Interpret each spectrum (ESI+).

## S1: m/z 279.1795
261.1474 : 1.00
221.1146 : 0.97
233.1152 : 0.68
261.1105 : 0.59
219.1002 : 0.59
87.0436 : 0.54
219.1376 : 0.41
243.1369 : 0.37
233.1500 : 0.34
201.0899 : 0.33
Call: Composition C13H27O6+; not identified further. This scan alone may not settle the call. RT 316 s.

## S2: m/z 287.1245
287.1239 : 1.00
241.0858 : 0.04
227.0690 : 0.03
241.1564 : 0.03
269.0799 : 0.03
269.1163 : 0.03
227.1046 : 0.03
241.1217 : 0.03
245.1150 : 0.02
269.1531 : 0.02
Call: Likely metal adduct ion. Estimated probability 0.54. RT 316 s.

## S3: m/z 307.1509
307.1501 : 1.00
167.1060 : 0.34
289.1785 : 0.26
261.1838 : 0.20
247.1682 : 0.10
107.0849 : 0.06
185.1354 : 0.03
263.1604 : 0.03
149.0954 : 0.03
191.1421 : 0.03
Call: Ion C15H24NaO5+, likely [M+Na]+ of C15H24O5; structure open. RT 324 s.

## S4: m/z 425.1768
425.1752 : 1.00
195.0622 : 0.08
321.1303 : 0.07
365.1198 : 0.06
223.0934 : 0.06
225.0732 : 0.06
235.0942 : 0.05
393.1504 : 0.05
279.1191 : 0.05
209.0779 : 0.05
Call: Ion C19H30NaO9+, likely [M+Na]+ of C19H30O9; structure open. Estimated probability 0.76. RT 330 s.
Assigned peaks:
425.1752: C19H30NaO9+ (precursor)
393.1504: C18H26NaO8+ (loss of CH4O)
365.1198: C16H22NaO8+ (loss of C3H8O)
321.1303: C15H22NaO6+ (loss of C4H8O3)
279.1191: C13H20NaO5+ (loss of C6H10O4)
225.0732: C9H14NaO5+
223.0934: C10H16NaO4+
209.0779: C9H14NaO4+
195.0622: C8H12NaO4+

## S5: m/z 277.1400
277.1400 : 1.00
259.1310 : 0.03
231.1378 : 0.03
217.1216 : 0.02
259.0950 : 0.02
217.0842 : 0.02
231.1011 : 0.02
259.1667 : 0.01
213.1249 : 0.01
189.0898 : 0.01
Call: Tentative composition C14H22NaO4+. Possibly formed in the source. RT 332 s.

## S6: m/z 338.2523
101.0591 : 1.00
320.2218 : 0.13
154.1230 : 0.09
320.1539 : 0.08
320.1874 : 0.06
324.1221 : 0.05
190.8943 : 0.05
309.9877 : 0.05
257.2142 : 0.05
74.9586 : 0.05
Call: Tentative composition C16H36NO6+. This ion alone may not settle the call. Estimated probability 0.69. RT 335 s.
Assigned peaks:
101.0591: C5H9O2+

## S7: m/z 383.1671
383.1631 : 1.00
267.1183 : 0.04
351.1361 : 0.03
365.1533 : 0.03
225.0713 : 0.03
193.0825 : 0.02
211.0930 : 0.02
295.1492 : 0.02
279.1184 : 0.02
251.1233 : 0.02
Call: Formula: undetermined. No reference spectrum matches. RT 338 s.

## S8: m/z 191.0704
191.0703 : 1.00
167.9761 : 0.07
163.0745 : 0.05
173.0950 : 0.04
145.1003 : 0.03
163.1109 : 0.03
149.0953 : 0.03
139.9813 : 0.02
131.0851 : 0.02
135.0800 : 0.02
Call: Mass differences fit CO to 163.0745. Low-mass fragments fit 135.0800 C9H11O+, 131.0851 C10H11+. Formula: undetermined. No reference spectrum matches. RT 342 s.

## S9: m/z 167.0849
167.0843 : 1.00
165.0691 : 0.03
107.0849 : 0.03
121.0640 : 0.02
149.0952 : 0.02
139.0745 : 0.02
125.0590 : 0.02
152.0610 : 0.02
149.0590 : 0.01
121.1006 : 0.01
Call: Tentative composition C13H11+. Possibly formed in the source. RT 344 s.

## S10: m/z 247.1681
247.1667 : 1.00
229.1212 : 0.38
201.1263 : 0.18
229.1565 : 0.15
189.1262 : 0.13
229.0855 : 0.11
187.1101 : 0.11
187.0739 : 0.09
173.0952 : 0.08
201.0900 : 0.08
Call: Composition C16H23O2+; not identified further. RT 348 s.

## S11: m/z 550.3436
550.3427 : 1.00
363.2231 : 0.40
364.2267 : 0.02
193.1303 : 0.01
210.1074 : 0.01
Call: Tentative composition C27H49N3NaO7+. Estimated probability 0.67. RT 349 s.
Assigned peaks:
550.3427: C27H49N3NaO7+ (precursor)
363.2231: C18H32N2NaO4+ (loss of C9H17NO3)

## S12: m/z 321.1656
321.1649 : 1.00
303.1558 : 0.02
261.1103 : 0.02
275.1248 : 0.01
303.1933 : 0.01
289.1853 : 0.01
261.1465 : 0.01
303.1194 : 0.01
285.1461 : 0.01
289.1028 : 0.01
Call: Tentative composition C16H26NaO5+. Possibly formed in the source. RT 351 s.

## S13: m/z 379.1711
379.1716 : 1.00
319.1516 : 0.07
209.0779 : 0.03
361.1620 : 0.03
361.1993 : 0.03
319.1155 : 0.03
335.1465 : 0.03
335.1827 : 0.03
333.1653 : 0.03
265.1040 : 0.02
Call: Tentative composition C18H28NaO7+. Estimated probability 0.59. RT 353 s.
Assigned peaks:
379.1716: C18H28NaO7+ (precursor)
333.1653: C17H26NaO5+ (loss of CH2O2)
319.1516: C18H23O5+ (loss of H5NaO2)
265.1040: C12H18NaO5+ (loss of C6H10O2)
209.0779: C9H14NaO4+ (loss of C9H14O3)

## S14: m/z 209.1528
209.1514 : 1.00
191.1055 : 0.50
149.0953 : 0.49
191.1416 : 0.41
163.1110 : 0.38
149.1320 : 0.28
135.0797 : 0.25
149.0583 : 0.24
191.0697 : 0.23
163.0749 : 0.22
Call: Ion C13H21O2+, likely [M+H]+ of C13H20O2; structure open. Estimated probability 0.72. RT 354 s.
Ranked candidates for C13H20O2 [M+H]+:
CC(=O)C=CC12OC1(C)CCCC2(C)C 0.07
CC1=CC(=O)CC(C)(C)C1=CCC(C)O 0.04
other 0.89
Assigned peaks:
209.1514: C13H21O2+ (precursor)
191.1416: C13H19O+ (loss of H2O)
163.1110: C11H15O+ (loss of C2H6O)
149.1320: C11H17+ (loss of C2H4O2)
149.0953: C10H13O+ (loss of C3H8O)
135.0797: C9H11O+ (loss of C4H10O)

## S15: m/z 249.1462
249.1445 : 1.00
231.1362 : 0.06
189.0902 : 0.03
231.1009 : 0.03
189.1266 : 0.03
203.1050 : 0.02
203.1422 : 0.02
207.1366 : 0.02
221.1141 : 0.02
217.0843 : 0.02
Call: Mass differences fit H2O to 231.1362, C2H4 to 221.1141, C2H2O to 207.1366, C2H6O to 203.1050. Formula: undetermined. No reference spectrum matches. RT 354 s.

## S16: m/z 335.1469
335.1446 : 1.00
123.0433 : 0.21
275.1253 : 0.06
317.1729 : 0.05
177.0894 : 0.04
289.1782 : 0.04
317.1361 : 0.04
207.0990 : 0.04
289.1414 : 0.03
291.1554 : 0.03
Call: Mass differences fit H2O to 317.1361, CH2O2 to 289.1414, C2H4O2 to 275.1253. Low-mass fragments fit 123.0433 C7H7O2+. Candidate ion formulas, none certain: C13H24ClN4O4+, score 0.10. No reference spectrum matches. RT 357 s.

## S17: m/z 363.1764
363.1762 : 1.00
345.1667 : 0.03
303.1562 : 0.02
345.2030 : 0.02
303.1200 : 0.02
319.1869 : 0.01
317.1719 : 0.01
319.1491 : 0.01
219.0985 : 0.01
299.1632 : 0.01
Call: Tentative composition C18H28NaO6+. RT 358 s.

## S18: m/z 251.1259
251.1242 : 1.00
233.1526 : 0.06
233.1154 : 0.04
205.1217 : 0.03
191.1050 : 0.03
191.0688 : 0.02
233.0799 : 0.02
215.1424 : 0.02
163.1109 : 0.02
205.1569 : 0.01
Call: Mass differences fit H2O to 233.1154, C2H4O2 to 191.1050. Low-mass fragments fit 163.1109 C11H15O+. Formula: undetermined. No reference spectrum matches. RT 358 s.

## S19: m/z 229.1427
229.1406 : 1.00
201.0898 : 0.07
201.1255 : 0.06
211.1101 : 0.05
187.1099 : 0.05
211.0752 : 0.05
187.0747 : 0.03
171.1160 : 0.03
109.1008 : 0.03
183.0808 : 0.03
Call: Low-mass fragments fit 109.1008 C8H13+. Formula: undetermined. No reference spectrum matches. RT 359 s.

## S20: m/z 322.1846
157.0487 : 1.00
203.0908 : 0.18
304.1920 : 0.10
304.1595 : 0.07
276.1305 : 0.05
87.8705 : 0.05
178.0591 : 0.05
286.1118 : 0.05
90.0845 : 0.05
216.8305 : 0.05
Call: Tentative composition C14H28NO7+. This scan alone may not settle the call. Estimated probability 0.77. RT 363 s.
Assigned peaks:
203.0908: C9H15O5+ (loss of C5H13NO2)
157.0487: C7H9O4+ (loss of C7H19NO3)

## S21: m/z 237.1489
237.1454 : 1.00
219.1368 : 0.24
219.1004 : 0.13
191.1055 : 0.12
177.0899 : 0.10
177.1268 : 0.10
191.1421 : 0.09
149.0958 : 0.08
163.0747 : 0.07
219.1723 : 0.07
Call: Mass differences fit C2H4O2 to 177.1268. Low-mass fragments fit 149.0958 C10H13O+. Formula: undetermined. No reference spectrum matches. RT 367 s.

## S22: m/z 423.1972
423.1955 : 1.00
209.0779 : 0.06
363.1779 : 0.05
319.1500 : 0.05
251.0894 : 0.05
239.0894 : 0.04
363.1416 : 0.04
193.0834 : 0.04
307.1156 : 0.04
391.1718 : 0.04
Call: Tentative composition C20H32NaO8+. Estimated probability 0.87. RT 374 s.
Assigned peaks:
423.1955: C20H32NaO8+ (precursor)
391.1718: C19H28NaO7+ (loss of CH4O)
363.1779: C20H27O6+ (loss of H5NaO2)
319.1500: C16H24NaO5+ (loss of C4H8O3)
251.0894: C13H15O5+ (loss of C7H17NaO3)
239.0894: C12H15O5+ (loss of C8H17NaO3)
209.0779: C9H14NaO4+
193.0834: C9H14NaO3+

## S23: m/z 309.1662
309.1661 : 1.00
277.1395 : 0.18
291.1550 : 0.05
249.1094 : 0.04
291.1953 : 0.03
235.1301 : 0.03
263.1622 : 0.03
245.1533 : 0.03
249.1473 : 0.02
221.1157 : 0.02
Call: Tentative composition C15H26NaO5+. Estimated probability 0.57. RT 378 s.
Assigned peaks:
309.1661: C15H26NaO5+ (precursor)
291.1550: C15H24NaO4+ (loss of H2O)
277.1395: C14H22NaO4+ (loss of CH4O)
249.1473: C15H21O3+ (loss of H5NaO2)
249.1094: C12H18NaO4+ (loss of C3H8O)
235.1301: C12H20NaO3+ (loss of C3H6O2)
221.1157: C13H17O3+ (loss of C2H9NaO2)

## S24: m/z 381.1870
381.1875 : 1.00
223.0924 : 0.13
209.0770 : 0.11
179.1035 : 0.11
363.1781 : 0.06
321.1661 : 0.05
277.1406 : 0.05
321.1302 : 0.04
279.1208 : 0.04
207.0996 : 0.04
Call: Ion C18H30NaO7+, likely [M+Na]+ of C18H30O7; structure open. Estimated probability 0.82. RT 379 s.
Assigned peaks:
381.1875: C18H30NaO7+ (precursor)
321.1661: C16H26NaO5+ (loss of C2H4O2)
321.1302: C15H22NaO6+ (loss of C3H8O)
279.1208: C15H19O5+ (loss of C3H11NaO2)
277.1406: C14H22NaO4+ (loss of C4H8O3)
223.0924: C10H16NaO4+ (loss of C8H14O3)
209.0770: C9H14NaO4+ (loss of C9H16O3)
207.0996: C12H15O3+ (loss of C6H15NaO4)
179.1035: C9H16NaO2+

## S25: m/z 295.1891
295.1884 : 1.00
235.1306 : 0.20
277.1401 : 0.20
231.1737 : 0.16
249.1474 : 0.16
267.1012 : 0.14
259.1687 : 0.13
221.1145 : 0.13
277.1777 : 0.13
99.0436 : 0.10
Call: Composition C17H27O4+; not identified further. RT 383 s.

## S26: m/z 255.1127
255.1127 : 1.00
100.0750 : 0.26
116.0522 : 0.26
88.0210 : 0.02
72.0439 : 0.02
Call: Tentatively diethylcarbamothioyl N,N-diethylcarbamate, CCN(CC)C(=O)OC(=S)N(CC)CC (C10H20N2O2S, [M+Na]+). Estimated probability 0.57. RT 387 s.
Assigned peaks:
255.1127: C10H20N2NaO2S+ (precursor)
116.0522: C5H10NS+ (loss of C5H10NNaO2)
100.0750: C5H10NO+ (loss of C5H10NNaOS)
88.0210: C3H6NS+ (loss of C7H14NNaO2)
72.0439: C3H6NO+ (loss of C7H14NNaOS)

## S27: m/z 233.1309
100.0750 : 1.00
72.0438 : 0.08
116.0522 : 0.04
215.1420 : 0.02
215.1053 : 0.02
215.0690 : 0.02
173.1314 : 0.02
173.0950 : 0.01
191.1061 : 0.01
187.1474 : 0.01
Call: Tentative composition C18H17+. Possibly formed in the source. Some main peaks are unassigned, so the spectrum may be mixed. RT 387 s.

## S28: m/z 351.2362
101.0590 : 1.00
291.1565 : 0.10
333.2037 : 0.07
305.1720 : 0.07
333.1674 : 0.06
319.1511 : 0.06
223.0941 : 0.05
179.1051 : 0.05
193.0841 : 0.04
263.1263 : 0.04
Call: Ion C17H35O7+, likely [M+H]+ of C17H34O7; structure open. This scan alone may not settle the call. Estimated probability 0.92. RT 393 s.
Assigned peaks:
193.0841: C11H13O3+ (loss of C6H22O4)
179.1051: C11H15O2+ (loss of C6H20O5)
101.0590: C5H9O2+

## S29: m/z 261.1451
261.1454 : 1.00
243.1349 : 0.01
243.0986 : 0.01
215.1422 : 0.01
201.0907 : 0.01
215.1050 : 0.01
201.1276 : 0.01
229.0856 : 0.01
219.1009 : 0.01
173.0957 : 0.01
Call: Tentative composition C14H22NaO3+. RT 395 s.

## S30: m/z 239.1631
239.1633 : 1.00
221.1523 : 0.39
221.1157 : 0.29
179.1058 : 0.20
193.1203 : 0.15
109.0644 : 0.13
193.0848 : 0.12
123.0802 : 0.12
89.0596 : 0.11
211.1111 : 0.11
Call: Ion C14H23O3+, likely [M+H]+ of C14H22O3; structure open. Estimated probability 0.78. RT 396 s.
Assigned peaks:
239.1633: C14H23O3+ (precursor)
221.1523: C14H21O2+ (loss of H2O)
179.1058: C11H15O2+ (loss of C3H8O)
123.0802: C8H11O+ (loss of C6H12O2)
109.0644: C7H9O+ (loss of C7H14O2)

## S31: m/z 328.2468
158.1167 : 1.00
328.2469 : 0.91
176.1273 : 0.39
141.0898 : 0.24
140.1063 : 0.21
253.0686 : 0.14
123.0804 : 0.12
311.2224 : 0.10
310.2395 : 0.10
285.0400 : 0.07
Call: Likely CC(C)CC1NC(=O)CCCCCCCC(C)OC(=O)CC1O or a close isomer (C18H33NO4, [M+H]+). This scan alone may not settle the call. Estimated probability 0.71. RT 402 s.
Ranked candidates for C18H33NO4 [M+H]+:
CC(C)CC1NC(=O)CCCCCCCC(C)OC(=O)CC1O 0.17
other 0.83
Assigned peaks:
328.2469: C18H34NO4+ (precursor)
176.1273: C8H18NO3+ (loss of C10H16O)
158.1167: C8H16NO2+ (loss of C10H18O2)
141.0898: C8H13O2+ (loss of C10H21NO2)
140.1063: C8H14NO+ (loss of C10H20O3)
123.0804: C8H11O+

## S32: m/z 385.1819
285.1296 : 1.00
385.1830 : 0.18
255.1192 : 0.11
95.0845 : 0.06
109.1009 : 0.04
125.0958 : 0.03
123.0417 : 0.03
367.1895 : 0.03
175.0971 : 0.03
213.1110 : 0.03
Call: Tentative composition C17H30NaO8+. This scan alone may not settle the call. Estimated probability 0.73. RT 404 s.
Assigned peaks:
385.1830: C17H30NaO8+ (precursor)
285.1296: C12H22NaO6+ (loss of C5H8O2)
255.1192: C11H20NaO5+ (loss of C6H10O3)
95.0845: C7H11+

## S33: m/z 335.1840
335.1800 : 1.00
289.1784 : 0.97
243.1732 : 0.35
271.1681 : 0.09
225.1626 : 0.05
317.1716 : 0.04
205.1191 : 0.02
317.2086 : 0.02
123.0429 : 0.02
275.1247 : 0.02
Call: Mass differences fit CH2O2 to 289.1784. Candidate ion formulas, none certain: C19H27O5+, score 0.95. Top candidate: [M+H]+ of C19H26O5. Under C19H27O5+: main product ions: 289.1784 C18H25O3+, 271.1681 C18H23O2+, 243.1732 C17H23O+, 225.1626 C17H21+. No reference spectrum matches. RT 405 s.

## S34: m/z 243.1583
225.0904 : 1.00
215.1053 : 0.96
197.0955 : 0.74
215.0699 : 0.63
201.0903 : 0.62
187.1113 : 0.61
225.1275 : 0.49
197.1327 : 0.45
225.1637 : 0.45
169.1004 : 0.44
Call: Composition C13H23O4+; not identified further. This ion alone may not settle the call. RT 405 s.

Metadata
Source given for the study: environmental samples
Instrument: LTQ Orbitrap Elite
Sample: material: sea spray aerosol on filter
Data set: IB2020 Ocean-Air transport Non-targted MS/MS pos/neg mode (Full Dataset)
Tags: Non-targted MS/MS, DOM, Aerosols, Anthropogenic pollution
